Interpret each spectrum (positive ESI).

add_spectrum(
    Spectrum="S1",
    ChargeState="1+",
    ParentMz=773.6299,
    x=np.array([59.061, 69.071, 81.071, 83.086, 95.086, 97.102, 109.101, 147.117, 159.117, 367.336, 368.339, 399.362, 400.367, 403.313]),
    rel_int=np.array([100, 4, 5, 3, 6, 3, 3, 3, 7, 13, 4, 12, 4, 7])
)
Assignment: Small ions: 159.117 C12H15+, 95.086 C7H11+, 81.071 C6H9+, 59.061 C2H7N2+. No formula scored well. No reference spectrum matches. tR 12.4 min.

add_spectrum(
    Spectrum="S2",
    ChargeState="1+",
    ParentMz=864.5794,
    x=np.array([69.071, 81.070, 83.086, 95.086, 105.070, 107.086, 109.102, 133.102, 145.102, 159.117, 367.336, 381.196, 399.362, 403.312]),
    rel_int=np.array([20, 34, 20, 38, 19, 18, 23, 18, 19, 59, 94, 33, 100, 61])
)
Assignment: Small ions: 145.102 C11H13+, 133.102 C10H13+, 109.102 C8H13+, 107.086 C8H11+, 105.070 C8H9+, 95.086 C7H11+, 83.086 C6H11+, 81.070 C6H9+, 69.071 C5H9+. No formula scored well. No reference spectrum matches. tR 12.4 min.

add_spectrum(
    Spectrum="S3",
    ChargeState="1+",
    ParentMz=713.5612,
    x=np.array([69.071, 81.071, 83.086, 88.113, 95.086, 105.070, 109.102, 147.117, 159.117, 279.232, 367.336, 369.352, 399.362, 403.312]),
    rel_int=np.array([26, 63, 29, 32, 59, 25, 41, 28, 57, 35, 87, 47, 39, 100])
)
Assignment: Small ions: 109.102 C8H13+, 105.070 C8H9+, 95.086 C7H11+, 88.113 C5H14N+, 83.086 C6H11+, 81.071 C6H9+, 69.071 C5H9+. No formula scored well. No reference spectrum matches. tR 12.4 min.

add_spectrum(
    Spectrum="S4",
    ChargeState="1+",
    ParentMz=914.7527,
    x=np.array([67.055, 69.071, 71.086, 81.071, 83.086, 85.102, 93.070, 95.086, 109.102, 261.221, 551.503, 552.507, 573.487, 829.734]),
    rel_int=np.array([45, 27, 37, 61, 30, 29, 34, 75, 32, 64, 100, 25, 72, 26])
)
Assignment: Small ions: 109.102 C8H13+, 95.086 C7H11+, 93.070 C7H9+, 85.102 C6H13+, 83.086 C6H11+, 81.071 C6H9+, 71.086 C5H11+, 69.071 C5H9+, 67.055 C5H7+. No formula scored well. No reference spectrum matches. tR 12.4 min.

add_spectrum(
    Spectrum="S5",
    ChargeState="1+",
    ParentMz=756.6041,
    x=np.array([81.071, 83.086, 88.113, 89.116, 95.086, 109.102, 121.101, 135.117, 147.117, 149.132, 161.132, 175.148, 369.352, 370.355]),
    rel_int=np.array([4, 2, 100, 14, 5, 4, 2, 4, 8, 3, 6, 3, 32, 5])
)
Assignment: Small ions: 147.117 C11H15+, 95.086 C7H11+, 88.113 C5H14N+. No formula scored well. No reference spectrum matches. tR 12.4 min.

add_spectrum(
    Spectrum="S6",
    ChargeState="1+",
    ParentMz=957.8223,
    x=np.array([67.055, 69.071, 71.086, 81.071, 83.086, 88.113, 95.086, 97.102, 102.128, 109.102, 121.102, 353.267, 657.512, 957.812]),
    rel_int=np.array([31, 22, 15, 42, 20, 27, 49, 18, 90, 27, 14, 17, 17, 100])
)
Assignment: Best ion formula, uncertain: C59H109N2O7+. This ion alone may not settle the call. tR 12.4 min.
Annotated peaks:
- 657.512: C41H69O6+
- 353.267: C16H37N2O6+
- 121.102: C9H13+
- 109.102: C8H13+
- 102.128: C6H16N+
- 97.102: C7H13+
- 95.086: C7H11+
- 88.113: C5H14N+
- 83.086: C6H11+
- 81.071: C6H9+
- 71.086: C5H11+
- 69.071: C5H9+
- 67.055: C5H7+

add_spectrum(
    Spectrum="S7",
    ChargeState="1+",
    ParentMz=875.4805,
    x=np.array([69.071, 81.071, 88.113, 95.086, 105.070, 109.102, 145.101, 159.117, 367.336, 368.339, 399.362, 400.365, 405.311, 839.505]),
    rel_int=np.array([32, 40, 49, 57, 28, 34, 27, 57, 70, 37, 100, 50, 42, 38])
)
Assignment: Neutral losses: HCl to 839.505. Small ions: 145.101 C11H13+, 109.102 C8H13+, 105.070 C8H9+, 95.086 C7H11+, 88.113 C5H14N+, 81.071 C6H9+, 69.071 C5H9+. No formula scored well. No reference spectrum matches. tR 12.4 min.

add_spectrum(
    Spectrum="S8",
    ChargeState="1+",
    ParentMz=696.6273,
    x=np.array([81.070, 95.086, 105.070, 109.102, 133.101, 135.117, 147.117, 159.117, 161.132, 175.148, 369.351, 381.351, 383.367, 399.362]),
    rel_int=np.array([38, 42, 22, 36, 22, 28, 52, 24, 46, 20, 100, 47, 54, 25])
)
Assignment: Likely formula C46H78O3 ([M+NH4]+, ion C46H82NO3+). tR 12.4 min.
Annotated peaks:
- 399.362: C28H47O+
- 383.367: C28H47+
- 381.351: C28H45+
- 369.351: C27H45+
- 175.148: C13H19+
- 161.132: C12H17+
- 159.117: C12H15+
- 147.117: C11H15+
- 135.117: C10H15+
- 133.101: C10H13+
- 109.102: C8H13+
- 105.070: C8H9+
- 95.086: C7H11+
- 81.070: C6H9+

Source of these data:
Sample origin: Homo sapiens
Sample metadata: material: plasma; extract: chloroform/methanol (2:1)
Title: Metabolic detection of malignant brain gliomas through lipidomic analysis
